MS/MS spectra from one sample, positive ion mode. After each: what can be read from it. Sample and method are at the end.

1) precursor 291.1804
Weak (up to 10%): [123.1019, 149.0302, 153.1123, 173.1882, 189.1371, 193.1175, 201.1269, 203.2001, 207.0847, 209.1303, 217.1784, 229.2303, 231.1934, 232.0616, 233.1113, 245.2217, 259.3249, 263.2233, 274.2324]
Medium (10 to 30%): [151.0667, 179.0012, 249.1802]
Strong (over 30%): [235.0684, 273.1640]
Tentative composition C14H27O6+. This ion alone may not settle the call. Some main peaks are unassigned, so the spectrum may be mixed. Observed at 11.7 min.

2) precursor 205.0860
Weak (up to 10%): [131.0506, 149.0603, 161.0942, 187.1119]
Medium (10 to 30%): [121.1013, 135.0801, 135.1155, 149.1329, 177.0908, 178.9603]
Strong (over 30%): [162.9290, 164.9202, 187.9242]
Tentative composition C12H13O3+. The call may need more than this one scan. Observed at 11.8 min.

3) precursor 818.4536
Weak (up to 10%): [91.9763, 147.0650 [C6H11O4+], 311.1502 [C16H23O6+], 323.8055, 329.1574, 384.1813, 410.6864, 468.8196, 556.6211, 576.6225, 669.8554, 737.0890, 744.8419]
Medium (10 to 30%): [101.0594 [C5H9O2+], 255.1588 [C14H23O4+], 401.2175 [C20H33O8+]]
Strong (over 30%): [111.0439 [C6H7O2+], 129.0547 [C6H9O3+], 183.1014 [C10H15O3+], 201.1123 [C10H17O4+]]
[M+NH4]+ of C40H64O16; best candidate, uncertain: O=C1CCCCC(=O)OCCCCOC(=O)CCCCC(=O)OCCCCOC(=O)CCCCC(=O)OCCCCOC(=O)CCCCC(=O)OCCCCO1. Estimated probability 0.60. Observed at 11.2 min.
Chance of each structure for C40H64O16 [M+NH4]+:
O=C1CCCCC(=O)OCCCCOC(=O)CCCCC(=O)OCCCCOC(=O)CCCCC(=O)OCCCCOC(=O)CCCCC(=O)OCCCCO1 0.60
something else 0.40

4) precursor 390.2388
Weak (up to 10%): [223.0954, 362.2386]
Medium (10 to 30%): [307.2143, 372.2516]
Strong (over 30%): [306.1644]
Tentative composition C21H32N3O4+. A better scan would help confirm this. Observed at 11.4 min.

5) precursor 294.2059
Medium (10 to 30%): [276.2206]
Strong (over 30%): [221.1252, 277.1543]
Tentative composition C17H28NO3+. Some main peaks are unassigned, so the spectrum may be mixed. Observed at 11.8 min.

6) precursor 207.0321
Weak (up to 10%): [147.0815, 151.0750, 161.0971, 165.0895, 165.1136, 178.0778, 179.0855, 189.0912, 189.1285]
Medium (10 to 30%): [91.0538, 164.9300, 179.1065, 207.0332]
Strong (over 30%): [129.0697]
Fragments with one fitting formula: 91.0538 C7H7+. Often a marker: 91.0538 (benzyl or tropylium); isomers are possible. No confident formula. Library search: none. Observed at 11.5 min.

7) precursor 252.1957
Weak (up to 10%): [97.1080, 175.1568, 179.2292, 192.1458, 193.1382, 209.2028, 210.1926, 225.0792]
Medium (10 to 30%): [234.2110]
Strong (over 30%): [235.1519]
Tentative composition C15H26NO2+. Some main peaks are unassigned, so the spectrum may be mixed. Observed at 12.1 min.

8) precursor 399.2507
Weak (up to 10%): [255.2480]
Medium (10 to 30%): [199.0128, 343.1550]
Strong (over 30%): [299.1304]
The ion is C18H40O7P+. A better scan would help confirm this. Some main peaks are unassigned, so the spectrum may be mixed. Observed at 12.0 min.

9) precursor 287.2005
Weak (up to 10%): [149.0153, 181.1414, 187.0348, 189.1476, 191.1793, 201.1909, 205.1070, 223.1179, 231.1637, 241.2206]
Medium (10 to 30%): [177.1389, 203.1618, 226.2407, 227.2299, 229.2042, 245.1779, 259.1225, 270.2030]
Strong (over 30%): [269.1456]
The ion is C19H27O2+. A better scan would help confirm this. Some main peaks are unassigned, so the spectrum may be mixed. Observed at 11.9 min.

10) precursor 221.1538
Weak (up to 10%): [121.1013, 123.0804 [C8H11O+ (loss of C6H10O)], 128.9536, 135.0808, 137.0597 [C8H9O2+ (loss of C6H12)], 137.0960 [C9H13O+ (loss of C5H8O)], 147.0807 [C10H11O+ (loss of C4H10O)], 149.0596 [C9H9O2+ (loss of C5H12)], 151.0753 [C9H11O2+ (loss of C5H10)], 151.1129, 160.9274, 161.0962 [C11H13O+ (loss of C3H8O)], 161.1329 [C12H17+ (loss of C2H4O2)], 163.1114 [C11H15O+ (loss of C3H6O)], 175.1130, 175.1483 [C13H19+ (loss of CH2O2)], 193.1225 [C12H17O2+ (loss of C2H4)], 201.8943, 203.1069, 203.1432 [C14H19O+ (loss of H2O)]]
Medium (10 to 30%): [165.0545, 165.0910 [C10H13O2+ (loss of C4H8)], 179.1066 [C11H15O2+ (loss of C3H6)]]
Strong (over 30%): [221.1535 [precursor]]
Likely formula C14H20O2 ([M+H]+, ion C14H21O2+). Estimated probability 0.75. Observed at 11.9 min.

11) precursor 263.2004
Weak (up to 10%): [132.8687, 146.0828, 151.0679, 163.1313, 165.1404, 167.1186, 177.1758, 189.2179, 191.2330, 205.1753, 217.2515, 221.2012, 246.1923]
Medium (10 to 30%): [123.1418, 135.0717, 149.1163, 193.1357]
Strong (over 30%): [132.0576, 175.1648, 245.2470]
The ion is C17H27O2+. A better scan would help confirm this. Some main peaks are unassigned, so the spectrum may be mixed. Observed at 11.6 min.

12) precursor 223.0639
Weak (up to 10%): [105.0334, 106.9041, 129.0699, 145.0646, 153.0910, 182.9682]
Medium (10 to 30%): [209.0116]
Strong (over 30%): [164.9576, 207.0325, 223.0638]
Reads as siloxane background ion. Estimated probability 0.95. Observed at 11.6 min.

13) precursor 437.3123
Strong (over 30%): [308.1966 [C16H26N3O3+], 374.2433 [C21H32N3O3+ (loss of C2H9NO)], 392.2539 [C21H34N3O4+ (loss of C2H7N)]]
Tentative composition C23H41N4O4+. Estimated probability 0.54. Observed at 11.4 min.

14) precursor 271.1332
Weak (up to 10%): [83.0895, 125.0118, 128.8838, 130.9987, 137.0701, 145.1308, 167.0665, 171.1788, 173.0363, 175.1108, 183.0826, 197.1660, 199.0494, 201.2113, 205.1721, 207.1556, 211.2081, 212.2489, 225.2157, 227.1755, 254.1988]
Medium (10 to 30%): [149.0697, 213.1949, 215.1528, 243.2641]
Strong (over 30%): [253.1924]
The ion is C17H19O3+. A better scan would help confirm this. Some main peaks are unassigned, so the spectrum may be mixed. Observed at 11.2 min.

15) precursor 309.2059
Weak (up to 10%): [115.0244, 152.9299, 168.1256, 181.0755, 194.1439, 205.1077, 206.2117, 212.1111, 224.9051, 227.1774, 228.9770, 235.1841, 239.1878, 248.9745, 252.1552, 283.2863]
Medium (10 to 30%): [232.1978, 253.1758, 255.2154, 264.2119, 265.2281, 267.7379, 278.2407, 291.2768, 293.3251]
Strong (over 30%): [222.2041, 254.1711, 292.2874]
The ion is C18H29O4+. A better scan would help confirm this. Some main peaks are unassigned, so the spectrum may be mixed. Observed at 11.6 min.

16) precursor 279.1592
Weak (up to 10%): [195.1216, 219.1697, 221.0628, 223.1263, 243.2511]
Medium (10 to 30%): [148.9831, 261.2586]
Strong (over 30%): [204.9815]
The ion is C16H23O4+. A better scan would help confirm this. Some main peaks are unassigned, so the spectrum may be mixed. Observed at 11.4 min.

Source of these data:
Sample origin: Homo sapiens
MS platform: LTQ Orbitrap Velos
Study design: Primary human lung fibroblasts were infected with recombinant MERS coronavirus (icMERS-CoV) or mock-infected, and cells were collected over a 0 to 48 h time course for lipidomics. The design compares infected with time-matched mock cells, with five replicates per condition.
Material: primary lung fibroblasts
Time: 24 h
Method: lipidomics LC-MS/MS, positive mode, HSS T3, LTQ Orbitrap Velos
Treatment: mock infection (no virus)
Title: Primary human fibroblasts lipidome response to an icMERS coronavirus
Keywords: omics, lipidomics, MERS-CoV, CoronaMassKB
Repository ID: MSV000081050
